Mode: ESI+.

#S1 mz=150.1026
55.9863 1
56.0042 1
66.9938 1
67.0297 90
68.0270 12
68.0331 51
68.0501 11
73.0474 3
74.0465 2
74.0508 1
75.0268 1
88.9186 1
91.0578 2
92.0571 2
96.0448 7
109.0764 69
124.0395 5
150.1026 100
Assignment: Ion formula C8H12N3+; adduct and structure open. A better scan would help confirm this. RT = 15.4 min

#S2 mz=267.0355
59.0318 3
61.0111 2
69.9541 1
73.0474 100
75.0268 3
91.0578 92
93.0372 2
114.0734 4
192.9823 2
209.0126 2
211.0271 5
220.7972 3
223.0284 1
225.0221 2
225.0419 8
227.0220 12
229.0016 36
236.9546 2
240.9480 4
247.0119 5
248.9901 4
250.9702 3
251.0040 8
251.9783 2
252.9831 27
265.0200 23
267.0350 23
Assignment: Likely metal adduct ion. A better scan would help confirm this. RT = 15.4 min

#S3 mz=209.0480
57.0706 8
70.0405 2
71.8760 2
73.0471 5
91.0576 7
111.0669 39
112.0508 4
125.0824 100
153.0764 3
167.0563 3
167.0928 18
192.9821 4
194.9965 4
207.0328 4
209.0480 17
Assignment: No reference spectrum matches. No confident formula. By mass alone: 111.0669 C4H7N4+. RT = 15.4 min

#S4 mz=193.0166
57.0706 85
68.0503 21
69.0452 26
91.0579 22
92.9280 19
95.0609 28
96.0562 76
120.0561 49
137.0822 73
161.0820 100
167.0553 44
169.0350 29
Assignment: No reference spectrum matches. No confident formula. RT = 15.4 min

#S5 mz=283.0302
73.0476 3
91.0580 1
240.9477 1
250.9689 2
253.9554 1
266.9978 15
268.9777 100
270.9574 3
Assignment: Likely inorganic or metal-containing ion. RT = 15.4 min

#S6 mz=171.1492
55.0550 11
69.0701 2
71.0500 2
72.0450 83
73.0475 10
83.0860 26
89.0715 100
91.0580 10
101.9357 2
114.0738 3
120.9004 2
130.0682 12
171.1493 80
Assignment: Peaks explained: 89.0715 C3H9N2O+, 83.0860 C6H11+, 72.0450 C3H6NO+, 55.0550 C4H7+. C9H19N2O+; most likely C9H18N2O as [M+H]+. No structure assigned. RT = 15.4 min.
Ranked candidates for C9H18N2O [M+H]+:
  0.15 3-Cyclohexyl-1,1-dimethylurea, CN(C)C(=O)NC1CCCCC1
  0.85 not listed

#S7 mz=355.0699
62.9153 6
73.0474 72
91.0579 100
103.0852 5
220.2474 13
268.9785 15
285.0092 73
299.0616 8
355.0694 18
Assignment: Likely siloxane background ion. RT = 15.4 min

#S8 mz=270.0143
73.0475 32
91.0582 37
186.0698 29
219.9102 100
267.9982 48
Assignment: Likely siloxane background ion. A better scan would help confirm this. RT = 15.4 min

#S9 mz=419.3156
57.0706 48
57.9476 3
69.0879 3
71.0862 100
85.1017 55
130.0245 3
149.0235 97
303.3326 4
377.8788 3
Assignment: Main product ions: 149.0235 C8H5O3+, 71.0862 C5H11+. C26H43O4+; most likely C26H42O4 as [M+H]+. No structure assigned. RT = 15.4 min.
Ranked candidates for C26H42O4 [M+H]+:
  0.30 Diisononyl phthalate, CC(C)CCCCCCOC(=O)c1ccccc1C(=O)OCCCCCCC(C)C
  0.05 Bis(3,5,5-trimethylhexyl) phthalate, CC(CCOC(=O)c1ccccc1C(=O)OCCC(C)CC(C)(C)C)CC(C)(C)C
  0.03 bis(2,4-dimethylheptyl) benzene-1,2-dicarboxylate, CCCC(C)CC(C)COC(=O)c1ccccc1C(=O)OCC(C)CC(C)CCC
  0.62 not listed

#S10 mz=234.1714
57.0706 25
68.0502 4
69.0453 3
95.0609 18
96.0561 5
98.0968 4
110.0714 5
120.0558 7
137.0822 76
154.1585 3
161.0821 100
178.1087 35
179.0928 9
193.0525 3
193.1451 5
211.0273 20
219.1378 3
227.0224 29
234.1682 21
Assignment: Main product ions: 161.0821 C8H9N4+, 137.0822 C6H9N4+. C12H20N5+; most likely C12H19N5 as [M+H]+. No structure assigned. RT = 15.4 min

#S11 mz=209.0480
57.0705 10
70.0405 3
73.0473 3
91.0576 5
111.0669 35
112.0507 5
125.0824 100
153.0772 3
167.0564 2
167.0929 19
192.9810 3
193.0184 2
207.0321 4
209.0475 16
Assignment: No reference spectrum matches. No confident formula. By mass alone: 111.0669 C4H7N4+. RT = 15.5 min

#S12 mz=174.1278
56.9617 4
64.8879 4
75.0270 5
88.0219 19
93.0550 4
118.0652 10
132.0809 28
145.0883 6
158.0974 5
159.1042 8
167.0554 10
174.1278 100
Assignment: Assigned ions: 132.0809 C9H10N+, 118.0652 C8H8N+. Likely 2,2,4-Trimethyl-1,2-dihydroquinoline, CC1=CC(C)(C)Nc2ccccc21 (C12H15N, [M+H]+). RT = 15.5 min.
Ranked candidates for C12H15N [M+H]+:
  0.74 2,2,4-Trimethyl-1,2-dihydroquinoline, CC1=CC(C)(C)Nc2ccccc21
  0.26 not listed

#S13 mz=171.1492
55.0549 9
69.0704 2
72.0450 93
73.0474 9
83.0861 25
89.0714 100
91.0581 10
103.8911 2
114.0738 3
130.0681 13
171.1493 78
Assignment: Fragments: 89.0714 C3H9N2O+, 72.0450 C3H6NO+. C9H19N2O+; most likely C9H18N2O as [M+H]+. No structure assigned. RT = 15.5 min.
Ranked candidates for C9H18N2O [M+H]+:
  0.15 3-Cyclohexyl-1,1-dimethylurea, CN(C)C(=O)NC1CCCCC1
  0.85 not listed

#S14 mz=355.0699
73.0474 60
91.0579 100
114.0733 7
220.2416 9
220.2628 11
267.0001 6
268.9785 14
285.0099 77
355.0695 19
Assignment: Likely siloxane background ion. RT = 15.5 min

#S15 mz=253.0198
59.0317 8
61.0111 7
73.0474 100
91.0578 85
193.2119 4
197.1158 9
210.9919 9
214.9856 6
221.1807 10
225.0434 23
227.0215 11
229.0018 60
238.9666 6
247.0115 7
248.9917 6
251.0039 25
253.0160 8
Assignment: Probably not a sample metabolite as such: iron adduct ion, FeC7H17O4S+. RT = 15.5 min

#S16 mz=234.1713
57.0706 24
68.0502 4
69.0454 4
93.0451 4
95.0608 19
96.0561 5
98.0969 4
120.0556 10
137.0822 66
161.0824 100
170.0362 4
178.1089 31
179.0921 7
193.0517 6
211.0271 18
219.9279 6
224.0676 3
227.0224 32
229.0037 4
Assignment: C12H20N5+; most likely C12H19N5 as [M+H]+. No structure assigned. RT = 15.5 min

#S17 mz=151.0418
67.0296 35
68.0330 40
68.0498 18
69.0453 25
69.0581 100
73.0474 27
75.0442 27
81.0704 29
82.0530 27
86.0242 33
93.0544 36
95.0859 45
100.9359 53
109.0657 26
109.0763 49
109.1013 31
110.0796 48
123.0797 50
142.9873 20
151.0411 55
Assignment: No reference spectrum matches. No confident formula. By mass alone: 93.0544 C3H9O3+, 75.0442 C3H7O2+. RT = 15.5 min

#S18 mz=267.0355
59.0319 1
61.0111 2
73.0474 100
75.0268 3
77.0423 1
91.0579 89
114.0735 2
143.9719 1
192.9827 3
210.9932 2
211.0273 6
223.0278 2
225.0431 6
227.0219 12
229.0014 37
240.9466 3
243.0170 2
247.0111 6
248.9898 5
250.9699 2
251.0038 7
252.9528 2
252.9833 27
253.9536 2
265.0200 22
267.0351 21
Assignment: Likely inorganic or metal-containing ion. A better scan would help confirm this. RT = 15.5 min

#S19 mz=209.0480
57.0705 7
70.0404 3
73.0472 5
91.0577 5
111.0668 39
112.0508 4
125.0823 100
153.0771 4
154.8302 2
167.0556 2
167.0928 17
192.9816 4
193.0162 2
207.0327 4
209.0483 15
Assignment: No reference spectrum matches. No confident formula. By mass alone: 111.0668 C4H7N4+. RT = 15.6 min

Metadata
Instrument: Q Exactive HF
Preparation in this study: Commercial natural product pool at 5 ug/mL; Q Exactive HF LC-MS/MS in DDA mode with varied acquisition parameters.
Dose: 5 ug/mL
Material: commercial natural products pool
Method: DDA, apex trigger on
Data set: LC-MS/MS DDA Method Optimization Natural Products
